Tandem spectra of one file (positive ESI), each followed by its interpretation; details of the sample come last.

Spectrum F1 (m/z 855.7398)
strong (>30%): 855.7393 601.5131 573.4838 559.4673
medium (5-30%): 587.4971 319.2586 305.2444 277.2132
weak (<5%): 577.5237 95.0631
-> Tentative composition C53H100NaO6+. (p = 0.68). RT = 805 s.
Peak formulas, by exact mass: 855.7393: precursor; 601.5131: C37H70NaO4+; 587.4971: C36H68NaO4+; 559.4673: C34H64NaO4+; 319.2586: C19H36NaO2+; 305.2444: C18H34NaO2+; 277.2132: C16H30NaO2+

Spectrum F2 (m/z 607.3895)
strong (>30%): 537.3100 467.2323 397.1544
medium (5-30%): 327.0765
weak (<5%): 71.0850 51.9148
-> C38H56O4P+; most likely C38H55O4P as [M+H]+. No structure assigned. Likely class: Organic phosphoric acids and derivatives. (p = 0.88). RT = 835 s.
Ranked candidates for C38H55O4P [M+H]+: CCC(C)(C)c1ccc(OP(=O)(Oc2ccccc2)Oc2ccc(C(C)(C)CC)cc2C(C)(C)CC)c(C(C)(C)CC)c1 (in silico), p=10%; CCC(C)(C)c1ccc(OP(=O)(Oc2ccc(C(C)(C)CC)cc2)Oc2ccc(C(C)(C)CC)cc2C(C)(C)CC)cc1 (in silico), p=6%; something else, p=84%
Peak formulas, by exact mass: 537.3100: C33H46O4P+ loss of C5H10; 467.2323: C28H36O4P+ loss of C10H20; 397.1544: C23H26O4P+; 327.0765: C18H16O4P+; 71.0850: C5H11+

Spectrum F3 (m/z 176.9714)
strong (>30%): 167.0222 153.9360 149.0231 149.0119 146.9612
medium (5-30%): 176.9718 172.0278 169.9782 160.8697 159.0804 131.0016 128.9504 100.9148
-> Reads as metal adduct ion. (p = 0.77). RT = 900 s

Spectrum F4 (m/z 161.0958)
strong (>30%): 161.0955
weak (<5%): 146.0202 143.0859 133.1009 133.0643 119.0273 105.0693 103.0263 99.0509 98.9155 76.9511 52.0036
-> Tentative composition C11H13O+. Possibly formed in the source. (p = 0.70). RT = 958 s.
Peak formulas, by exact mass: 161.0955: precursor; 143.0859: C11H11+ loss of H2O; 133.1009: C10H13+ loss of CO; 133.0643: C9H9O+ loss of C2H4; 105.0693: C8H9+ loss of C3H4O

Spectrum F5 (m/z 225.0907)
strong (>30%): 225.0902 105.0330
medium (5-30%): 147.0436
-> [M+H]+ of C15H12O2, probably Dibenzoylmethane, O=C(CC(=O)c1ccccc1)c1ccccc1. (p = 0.75). RT = 582 s.
Ranked candidates for C15H12O2 [M+H]+: Dibenzoylmethane, O=C(CC(=O)c1ccccc1)c1ccccc1, p=75%; something else, p=25%
Peak formulas, by exact mass: 225.0902: precursor; 147.0436: C9H7O2+ (*C(=O)CC(=O)c1ccccc1); 105.0330: C7H5O+ benzoyl

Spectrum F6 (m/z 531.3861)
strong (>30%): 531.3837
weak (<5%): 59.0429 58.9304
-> Tentative composition C27H56NaO8+. This ion alone may not settle the call. RT = 633 s

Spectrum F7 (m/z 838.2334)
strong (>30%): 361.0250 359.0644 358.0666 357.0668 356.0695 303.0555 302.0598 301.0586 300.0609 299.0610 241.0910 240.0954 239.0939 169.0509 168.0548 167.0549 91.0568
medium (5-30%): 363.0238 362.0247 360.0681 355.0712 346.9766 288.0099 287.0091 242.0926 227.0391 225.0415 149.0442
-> Small ions: 168.0548 C10H6N3+, 149.0442 C5H9O5+. RT = 736 s

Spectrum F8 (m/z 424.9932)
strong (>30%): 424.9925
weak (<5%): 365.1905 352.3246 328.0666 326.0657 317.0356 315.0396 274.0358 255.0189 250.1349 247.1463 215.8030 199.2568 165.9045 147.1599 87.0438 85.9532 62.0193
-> Small ions: 147.1599 C6H19N4+, 87.0438 C4H7O2+. RT = 628 s

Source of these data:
Source given for the study: environmental samples
Acquired on: Q Exactive
Run details: material: deep seawater dissolved organic matter; setting: California Current Ecosystem, deep water (>500 m)
Study: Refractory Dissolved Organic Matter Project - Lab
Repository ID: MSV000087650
